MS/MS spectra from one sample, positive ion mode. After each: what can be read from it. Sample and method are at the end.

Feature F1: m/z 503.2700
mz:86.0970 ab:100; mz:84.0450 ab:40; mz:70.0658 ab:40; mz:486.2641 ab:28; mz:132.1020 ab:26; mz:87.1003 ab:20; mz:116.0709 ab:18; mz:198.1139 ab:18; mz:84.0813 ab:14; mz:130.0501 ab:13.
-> By mass alone: 132.1020 C6H14NO2+, 130.0501 C5H8NO3+, 116.0709 C5H10NO2+, 86.0970 C5H12N+, 84.0813 C5H10N+, 84.0450 C4H6NO+. Commonly read as 86.0970 (leucine or isoleucine immonium), 84.0450 (glutamate or glutamine fragment), though other structures fit. Retention time: 516 s.

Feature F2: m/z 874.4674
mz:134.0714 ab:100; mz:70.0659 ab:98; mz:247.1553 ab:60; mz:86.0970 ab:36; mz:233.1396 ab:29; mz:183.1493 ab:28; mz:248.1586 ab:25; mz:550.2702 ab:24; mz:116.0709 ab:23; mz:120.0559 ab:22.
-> By mass alone: 134.0714 C7H8N3+, 120.0559 C6H6N3+, 116.0709 C5H10NO2+, 86.0970 C5H12N+. Commonly read as 86.0970 (leucine or isoleucine immonium), though other structures fit. Retention time: 518 s.

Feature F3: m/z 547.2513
mz:86.0970 ab:100 (C5H12N+); mz:70.0658 ab:83 (C4H8N+); mz:230.0771 ab:62 (C8H12N3O5+); mz:173.0557 ab:43 (C6H9N2O4+); mz:116.0709 ab:33 (C5H10NO2+); mz:188.0706 ab:26 (C11H10NO2+); mz:144.1019 ab:20 (C7H14NO2+); mz:315.1660 ab:19 (C13H23N4O5+); mz:178.0862 ab:18 (C10H12NO2+); mz:72.0815 ab:15 (C4H10N+).
-> Ion formula probably C25H35N6O8+. This spectrum alone may not be enough to confirm it. Retention time: 511 s.

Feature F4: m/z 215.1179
mz:199.0866 ab:100 (C12H11N2O+ loss of CH4); mz:171.0917 ab:53 (C11H11N2+ loss of C2H4O); mz:70.0658 ab:42 (C4H8N+ loss of C9H7NO); mz:172.1122 ab:32 (C12H14N+ loss of HNCO); mz:120.0810 ab:14 (C8H10N+ loss of C5H5NO); mz:175.0502 ab:11; mz:189.0658 ab:11; mz:105.0702 ab:9 (C8H9+ loss of C5H6N2O); mz:72.0814 ab:8 (C4H10N+ loss of C9H5NO); mz:157.1012 ab:8 (C12H13+ loss of CH2N2O).
-> Ion C13H15N2O+, likely [M+H]+ of C13H14N2O; structure open. Retention time: 522 s.
Possible structures for C13H14N2O [M+H]+ (probability): harmaline, COc1ccc2c3c([nH]c2c1)C(C)=NCC3, p=25%; something else, p=75%

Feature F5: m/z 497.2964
mz:70.0658 ab:100 (C4H8N+); mz:144.1018 ab:82 (C7H14NO2+); mz:98.0604 ab:45 (C5H8NO+); mz:327.2103 ab:35; mz:145.1053 ab:31; mz:229.1545 ab:27 (C11H21N2O3+); mz:230.1579 ab:21; mz:192.1017 ab:21 (C11H14NO2+); mz:126.0550 ab:20 (C6H8NO2+); mz:86.0969 ab:18 (C5H12N+).
-> Ion C24H41N4O7+, likely [M+H]+ of C24H40N4O7; structure open. Retention time: 517 s.
Possible structures for C24H40N4O7 [M+H]+ (probability): CCCC(NC(=O)C(C)O)C(=O)N1CCCC1C(=O)N1CCCC1C(=O)NC(CC(C)C)C(=O)O (in silico), p=13%; something else, p=87%

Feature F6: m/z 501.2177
mz:84.0450 ab:100 (C4H6NO+); mz:102.0554 ab:82 (C4H8NO2+); mz:86.0970 ab:56 (C5H12N+); mz:197.1285 ab:46 (C10H17N2O2+); mz:259.0923 ab:42 (C10H15N2O6+); mz:148.0604 ab:40 (C5H10NO4+); mz:130.0500 ab:36 (C5H8NO3+); mz:70.0658 ab:27 (C4H8N+); mz:241.0817 ab:25 (C10H13N2O5+); mz:225.1232 ab:22 (C11H17N2O3+).
-> Ion C21H33N4O10+, likely [M+H]+ of C21H32N4O10; structure open. Retention time: 535 s.
Possible structures for C21H32N4O10 [M+H]+ (probability): CC(C)CC(NC(=O)C1CCC(=O)N1)C(=O)NC(CCC(=O)O)C(=O)NC(CCC(=O)O)C(=O)O (in silico), p=13%; CCC(C)C(NC(=O)C1CCC(=O)N1)C(=O)NC(CCC(=O)O)C(=O)NC(CCC(=O)O)C(=O)O (in silico), p=5%; something else, p=82%

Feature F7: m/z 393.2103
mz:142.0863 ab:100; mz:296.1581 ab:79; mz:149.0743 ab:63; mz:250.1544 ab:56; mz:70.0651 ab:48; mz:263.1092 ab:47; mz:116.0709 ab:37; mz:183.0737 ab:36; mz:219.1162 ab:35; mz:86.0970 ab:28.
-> By mass alone: 142.0863 C7H12NO2+, 116.0709 C5H10NO2+, 86.0970 C5H12N+, 70.0651 C4H8N+. Commonly read as 86.0970 (leucine or isoleucine immonium), 70.0651 (proline immonium), though other structures fit. Retention time: 540 s.

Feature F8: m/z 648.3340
mz:70.0658 ab:100 (C4H8N+); mz:166.0611 ab:80 (C7H8N3O2+); mz:110.0716 ab:76 (C5H8N3+); mz:183.1492 ab:43 (C10H19N2O+); mz:211.1441 ab:35 (C11H19N2O2+); mz:116.0709 ab:31 (C5H10NO2+); mz:86.0970 ab:29 (C5H12N+); mz:279.1452 ab:24; mz:167.0650 ab:23; mz:280.1482 ab:19.
-> Ion formula probably C30H46N7O9+. This spectrum alone may not be enough to confirm it. Retention time: 536 s.
Possible structures for C30H45N7O9 [M+H]+ (probability): CC(C)C(NC(=O)C(N)CC(N)=O)C(=O)NCC(=O)NC(C(=O)N1CCCC1C(=O)NC(Cc1ccc(O)cc1)C(=O)O)C(C)C (in silico), p=14%; something else, p=86%

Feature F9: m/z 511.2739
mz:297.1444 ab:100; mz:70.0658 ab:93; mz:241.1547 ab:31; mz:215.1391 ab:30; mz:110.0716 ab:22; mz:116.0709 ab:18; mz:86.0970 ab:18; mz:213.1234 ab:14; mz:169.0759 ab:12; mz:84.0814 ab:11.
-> By mass alone: 116.0709 C5H10NO2+, 110.0716 C5H8N3+, 86.0970 C5H12N+, 84.0814 C5H10N+. Commonly read as 110.0716 (histidine immonium), 86.0970 (leucine or isoleucine immonium), though other structures fit. Retention time: 537 s.

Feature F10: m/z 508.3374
mz:464.3481 ab:100 (C26H46N3O4+ loss of CO2); mz:113.0712 ab:74 (C5H9N2O+); mz:95.0608 ab:58 (C5H7N2+); mz:405.2745 ab:49 (C23H37N2O4+ loss of C4H9NO2); mz:86.0969 ab:39 (C5H12N+); mz:70.0658 ab:22 (C4H8N+); mz:120.0809 ab:8 (C8H10N+); mz:508.3434 ab:8 (precursor); mz:173.0556 ab:7 (C6H9N2O4+); mz:230.0770 ab:7 (C8H12N3O5+).
-> Ion formula probably C27H46N3O6+. Retention time: 524 s.

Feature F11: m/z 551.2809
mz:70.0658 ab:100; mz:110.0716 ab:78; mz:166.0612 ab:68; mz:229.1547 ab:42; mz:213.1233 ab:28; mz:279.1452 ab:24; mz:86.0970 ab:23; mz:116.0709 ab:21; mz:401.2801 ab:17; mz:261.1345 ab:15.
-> By mass alone: 116.0709 C5H10NO2+, 110.0716 C5H8N3+, 86.0970 C5H12N+. Commonly read as 110.0716 (histidine immonium), 86.0970 (leucine or isoleucine immonium), though other structures fit. Retention time: 527 s.

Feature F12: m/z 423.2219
mz:70.0658 ab:100 (C4H8N+); mz:423.2204 ab:93 (precursor); mz:213.1233 ab:75 (C10H17N2O3+); mz:324.1527 ab:41 (C13H23N3NaO5+ loss of C5H9NO); mz:310.1371 ab:39 (C12H21N3NaO5+ loss of C6H11NO); mz:116.0708 ab:36 (C5H10NO2+); mz:169.0583 ab:20 (C5H10N2NaO3+); mz:86.0970 ab:16 (C5H12N+); mz:151.0478 ab:15 (C5H8N2NaO2+); mz:84.0813 ab:13 (C5H10N+).
-> Ion formula probably C18H32N4NaO6+. This scan alone may not settle the call. Retention time: 527 s.

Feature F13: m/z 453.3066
mz:213.1234 ab:100 (C10H17N2O3+); mz:70.0658 ab:93 (C4H8N+); mz:116.0709 ab:33 (C5H10NO2+); mz:115.0869 ab:20 (C5H11N2O+); mz:72.0815 ab:19 (C4H10N+); mz:143.0815 ab:16 (C6H11N2O2+); mz:86.0970 ab:14 (C5H12N+); mz:215.1390 ab:14 (C10H19N2O3+); mz:84.0813 ab:9 (C5H10N+); mz:216.1424 ab:9.
-> Ion formula probably C23H41N4O5+. Retention time: 519 s.

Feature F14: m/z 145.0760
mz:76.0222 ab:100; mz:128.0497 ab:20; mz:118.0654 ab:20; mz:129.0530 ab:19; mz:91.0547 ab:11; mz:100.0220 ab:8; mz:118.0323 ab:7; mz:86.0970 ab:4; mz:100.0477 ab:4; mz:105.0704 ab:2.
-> Ion C9H9N2+, likely [M+H]+ of C9H8N2; structure open. Much of the strong signal is not assigned to this ion. Retention time: 541 s.

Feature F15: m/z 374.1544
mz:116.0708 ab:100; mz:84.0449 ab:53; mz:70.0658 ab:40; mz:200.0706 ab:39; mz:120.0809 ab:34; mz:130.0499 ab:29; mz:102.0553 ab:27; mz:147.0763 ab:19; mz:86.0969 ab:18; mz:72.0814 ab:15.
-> By mass alone: 147.0763 C5H11N2O3+, 130.0499 C5H8NO3+, 120.0809 C8H10N+, 116.0708 C5H10NO2+, 102.0553 C4H8NO2+, 86.0969 C5H12N+, 84.0449 C4H6NO+. Commonly read as 120.0809 (phenylalanine immonium), 86.0969 (leucine or isoleucine immonium), 84.0449 (glutamate or glutamine fragment), though other structures fit. Retention time: 532 s.

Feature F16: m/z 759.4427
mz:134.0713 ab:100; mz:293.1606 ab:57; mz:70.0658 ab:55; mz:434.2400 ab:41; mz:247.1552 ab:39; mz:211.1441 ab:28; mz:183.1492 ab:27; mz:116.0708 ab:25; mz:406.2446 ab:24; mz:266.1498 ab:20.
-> By mass alone: 134.0713 C7H8N3+, 116.0708 C5H10NO2+. Retention time: 528 s.

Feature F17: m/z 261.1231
mz:120.0809 ab:100 (C8H10N+ loss of C6H7NO3); mz:158.0600 ab:54 (C10H8NO+ loss of C4H9NO2); mz:130.0652 ab:52 (C9H8N+ loss of C5H9NO3); mz:219.0762 ab:52 (C11H11N2O3+ loss of C3H6); mz:157.0760 ab:41 (C10H9N2+ loss of C4H8O3); mz:132.0444 ab:33 (C8H6NO+ loss of C6H11NO2); mz:175.0866 ab:31 (C10H11N2O+ loss of C4H6O2); mz:104.0532 ab:28; mz:70.0658 ab:25 (C4H8N+ loss of C10H9NO3); mz:217.0970 ab:21 (C12H13N2O2+ loss of C2H4O).
-> Ion C14H17N2O3+, likely [M+H]+ of C14H16N2O3; structure open. Retention time: 552 s.

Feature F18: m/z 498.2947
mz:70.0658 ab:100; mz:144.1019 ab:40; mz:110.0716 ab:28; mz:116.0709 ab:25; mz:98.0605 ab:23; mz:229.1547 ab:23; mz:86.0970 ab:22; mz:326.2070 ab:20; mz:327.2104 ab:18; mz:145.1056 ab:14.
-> By mass alone: 144.1019 C7H14NO2+, 116.0709 C5H10NO2+, 110.0716 C5H8N3+, 98.0605 C5H8NO+, 86.0970 C5H12N+. Commonly read as 110.0716 (histidine immonium), 86.0970 (leucine or isoleucine immonium), though other structures fit. Retention time: 526 s.

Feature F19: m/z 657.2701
mz:70.0658 ab:100 (C4H8N+); mz:332.1450 ab:49; mz:185.0920 ab:15 (C8H13N2O3+); mz:157.0971 ab:14 (C7H13N2O2+); mz:72.0814 ab:12 (C4H10N+); mz:229.1547 ab:12 (C11H21N2O3+); mz:86.0969 ab:11 (C5H12N+); mz:326.2072 ab:11 (C16H28N3O4+); mz:235.0924 ab:11 (C8H15N2O6+); mz:341.1817 ab:11.
-> Ion formula probably C27H41N6O13+. Retention time: 536 s.

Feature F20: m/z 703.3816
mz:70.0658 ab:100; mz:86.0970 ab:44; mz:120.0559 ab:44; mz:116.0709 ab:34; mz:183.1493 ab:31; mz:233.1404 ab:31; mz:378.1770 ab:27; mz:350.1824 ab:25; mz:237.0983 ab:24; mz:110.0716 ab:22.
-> By mass alone: 120.0559 C6H6N3+, 116.0709 C5H10NO2+, 110.0716 C5H8N3+, 86.0970 C5H12N+. Commonly read as 110.0716 (histidine immonium), 86.0970 (leucine or isoleucine immonium), though other structures fit. Retention time: 510 s.

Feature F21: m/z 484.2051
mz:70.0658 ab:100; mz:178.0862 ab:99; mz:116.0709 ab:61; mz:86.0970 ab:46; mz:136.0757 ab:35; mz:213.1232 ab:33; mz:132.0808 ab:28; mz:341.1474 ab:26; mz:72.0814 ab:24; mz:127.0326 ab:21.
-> By mass alone: 136.0757 C8H10NO+, 132.0808 C9H10N+, 116.0709 C5H10NO2+, 86.0970 C5H12N+. Commonly read as 136.0757 (tyrosine immonium), 86.0970 (leucine or isoleucine immonium), though other structures fit. Retention time: 521 s.

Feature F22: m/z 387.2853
mz:387.2853 ab:100 (precursor); mz:139.1117 ab:17 (C9H15O+); mz:70.0658 ab:11 (C4H8N+); mz:173.1172 ab:10 (C9H17O3+); mz:86.0969 ab:10 (C5H12N+); mz:101.0713 ab:9 (C4H9N2O+); mz:72.0814 ab:9 (C4H10N+); mz:84.0449 ab:8 (C4H6NO+); mz:228.1339 ab:8; mz:109.1014 ab:7 (C8H13+).
-> Ion formula probably C20H39N2O5+. Another ion of the same compound would help confirm this. Retention time: 513 s.

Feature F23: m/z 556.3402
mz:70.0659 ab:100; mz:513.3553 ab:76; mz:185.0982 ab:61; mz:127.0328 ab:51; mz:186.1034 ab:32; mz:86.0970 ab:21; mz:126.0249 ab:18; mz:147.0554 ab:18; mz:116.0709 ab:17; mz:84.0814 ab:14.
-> By mass alone: 116.0709 C5H10NO2+, 86.0970 C5H12N+, 84.0814 C5H10N+. Commonly read as 86.0970 (leucine or isoleucine immonium), though other structures fit. Retention time: 535 s.

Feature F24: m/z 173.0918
mz:116.0708 ab:100 (C5H10NO2+ loss of C2H3NO); mz:70.0658 ab:40 (C4H8N+ loss of C3H5NO3); mz:131.0856 ab:28; mz:173.0926 ab:16 (precursor); mz:145.1011 ab:12; mz:158.1090 ab:7; mz:127.0867 ab:6 (C6H11N2O+ loss of CH2O2); mz:105.0702 ab:5; mz:91.0546 ab:4; mz:117.0700 ab:4.
-> Ion formula probably C7H13N2O3+. This spectrum alone may not be enough to confirm it. Retention time: 539 s.
Possible structures for C7H12N2O3 [M+H]+ (probability): Glycyl-L-proline, NCC(=O)N1CCCC1C(=O)O, p=49%; something else, p=51%

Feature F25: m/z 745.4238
mz:70.0658 ab:100 (C4H8N+); mz:120.0558 ab:67 (C6H6N3+); mz:233.1396 ab:41; mz:183.1493 ab:40 (C10H19N2O+); mz:211.1441 ab:36 (C11H19N2O2+); mz:121.0399 ab:35 (C6H5N2O+); mz:631.3640 ab:33; mz:421.2272 ab:32; mz:116.0709 ab:30 (C5H10NO2+); mz:279.1451 ab:29.
-> Ion C36H57N8O9+, likely [M+H]+ of C36H56N8O9; structure open. Retention time: 524 s.

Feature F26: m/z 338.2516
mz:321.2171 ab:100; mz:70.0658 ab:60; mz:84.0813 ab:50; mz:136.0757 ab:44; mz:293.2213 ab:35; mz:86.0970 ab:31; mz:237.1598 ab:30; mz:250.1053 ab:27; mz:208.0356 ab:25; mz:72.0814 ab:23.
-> By mass alone: 136.0757 C8H10NO+, 86.0970 C5H12N+, 84.0813 C5H10N+. Commonly read as 136.0757 (tyrosine immonium), 86.0970 (leucine or isoleucine immonium), 84.0813 (lysine or pipecolate immonium), though other structures fit. Retention time: 515 s.

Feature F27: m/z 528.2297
mz:70.0658 ab:100 (C4H8N+); mz:203.1026 ab:62 (C8H15N2O4+); mz:86.0970 ab:31 (C5H12N+); mz:72.0814 ab:21 (C4H10N+); mz:229.1545 ab:17 (C11H21N2O3+); mz:116.0709 ab:13 (C5H10NO2+); mz:84.0814 ab:10 (C5H10N+); mz:129.1023 ab:7 (C6H13N2O+); mz:183.1491 ab:5 (C10H19N2O+); mz:185.0917 ab:4.
-> Ion formula probably C22H34N5O10+. Retention time: 512 s.

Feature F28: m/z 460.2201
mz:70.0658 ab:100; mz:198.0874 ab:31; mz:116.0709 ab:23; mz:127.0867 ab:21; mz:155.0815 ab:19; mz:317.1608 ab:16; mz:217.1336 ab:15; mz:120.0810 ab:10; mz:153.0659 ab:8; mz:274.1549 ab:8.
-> By mass alone: 155.0815 C7H11N2O2+, 153.0659 C7H9N2O2+, 127.0867 C6H11N2O+, 120.0810 C8H10N+, 116.0709 C5H10NO2+. Retention time: 533 s.

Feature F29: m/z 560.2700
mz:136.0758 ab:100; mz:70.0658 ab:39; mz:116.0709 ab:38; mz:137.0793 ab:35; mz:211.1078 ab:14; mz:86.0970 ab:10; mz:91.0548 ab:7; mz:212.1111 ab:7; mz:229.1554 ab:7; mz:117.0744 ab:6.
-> By mass alone: 136.0758 C8H10NO+, 116.0709 C5H10NO2+, 91.0548 C7H7+, 86.0970 C5H12N+. Commonly read as 136.0758 (tyrosine immonium), though other structures fit. Retention time: 539 s.

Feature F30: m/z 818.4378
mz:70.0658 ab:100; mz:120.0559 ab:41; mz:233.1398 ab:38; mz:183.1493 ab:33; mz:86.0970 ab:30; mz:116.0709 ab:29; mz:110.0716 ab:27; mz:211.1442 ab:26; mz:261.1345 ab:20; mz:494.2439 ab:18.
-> By mass alone: 120.0559 C6H6N3+, 116.0709 C5H10NO2+, 110.0716 C5H8N3+, 86.0970 C5H12N+. Commonly read as 110.0716 (histidine immonium), 86.0970 (leucine or isoleucine immonium), though other structures fit. Retention time: 510 s.

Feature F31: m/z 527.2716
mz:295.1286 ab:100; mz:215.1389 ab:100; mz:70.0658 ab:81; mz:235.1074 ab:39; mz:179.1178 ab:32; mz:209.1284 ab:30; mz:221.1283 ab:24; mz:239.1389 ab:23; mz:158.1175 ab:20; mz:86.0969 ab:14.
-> By mass alone: 158.1175 C8H16NO2+, 86.0969 C5H12N+. Retention time: 528 s.

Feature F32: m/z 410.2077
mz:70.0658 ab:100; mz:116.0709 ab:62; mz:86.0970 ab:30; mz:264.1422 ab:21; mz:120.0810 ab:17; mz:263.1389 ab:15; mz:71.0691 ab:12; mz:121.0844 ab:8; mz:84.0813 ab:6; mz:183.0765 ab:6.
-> By mass alone: 120.0810 C8H10N+, 116.0709 C5H10NO2+, 86.0970 C5H12N+, 84.0813 C5H10N+. Commonly read as 120.0810 (phenylalanine immonium), 86.0970 (leucine or isoleucine immonium), though other structures fit. Retention time: 513 s.

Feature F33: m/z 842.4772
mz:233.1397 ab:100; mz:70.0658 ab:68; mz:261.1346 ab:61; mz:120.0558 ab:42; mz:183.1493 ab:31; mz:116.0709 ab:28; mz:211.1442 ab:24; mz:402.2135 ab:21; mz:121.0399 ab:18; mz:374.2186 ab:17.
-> By mass alone: 120.0558 C6H6N3+, 116.0709 C5H10NO2+. Retention time: 525 s.

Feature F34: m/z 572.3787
mz:227.1277 ab:100 (C12H19O4+); mz:228.1312 ab:63; mz:125.0963 ab:60 (C8H13O+); mz:99.0809 ab:55 (C6H11O+); mz:97.1016 ab:52 (C7H13+); mz:142.1227 ab:51; mz:100.1125 ab:49; mz:245.1383 ab:45 (C12H21O5+); mz:189.1119 ab:39 (C9H17O4+); mz:70.0658 ab:39.
-> Ion formula probably C30H54NO9+. This spectrum alone may not be enough to confirm it. Retention time: 553 s.

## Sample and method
Source given for the study: Streptomyces
Instrument: Q Exactive
Run details: medium: SY; genotype: wild type; extract: methanol
Project: Comparative genomics metabolomics analysis of Streptomyces species
Tags: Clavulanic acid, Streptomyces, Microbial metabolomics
